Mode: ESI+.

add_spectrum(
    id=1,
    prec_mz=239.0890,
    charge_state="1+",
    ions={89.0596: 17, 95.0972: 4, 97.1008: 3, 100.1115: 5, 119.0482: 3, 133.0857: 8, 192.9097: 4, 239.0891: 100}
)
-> Tentatively Lactone G (AA-DEG), O=C1CCCCC(=O)OCCOCCO1 (C10H16O5, [M+Na]+). Another ion of the same compound would help confirm this. Eluted at 1.3 min.
Assigned peaks: m/z 89.0596 C4H9O2+ | m/z 97.1008 C7H13+ | m/z 119.0482 C8H7O+ | m/z 133.0857 C6H13O3+ | m/z 239.0891 C10H16NaO5+ (precursor)

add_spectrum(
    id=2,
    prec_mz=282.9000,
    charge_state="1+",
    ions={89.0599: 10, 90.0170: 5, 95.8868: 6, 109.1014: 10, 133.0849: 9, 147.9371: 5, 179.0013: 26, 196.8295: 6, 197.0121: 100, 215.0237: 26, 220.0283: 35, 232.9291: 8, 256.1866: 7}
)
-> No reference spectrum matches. Formula: undetermined. Eluted at 1.3 min.

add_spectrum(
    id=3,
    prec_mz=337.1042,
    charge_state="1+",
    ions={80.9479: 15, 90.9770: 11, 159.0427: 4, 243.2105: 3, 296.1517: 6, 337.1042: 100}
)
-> Tentative composition C18H18NaO5+. Eluted at 2.1 min.

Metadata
Instrument: Q Exactive
Study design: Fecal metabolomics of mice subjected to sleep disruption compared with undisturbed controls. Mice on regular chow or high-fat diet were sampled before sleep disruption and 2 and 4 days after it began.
Run type: blank
Data set: ONR MouseStudy
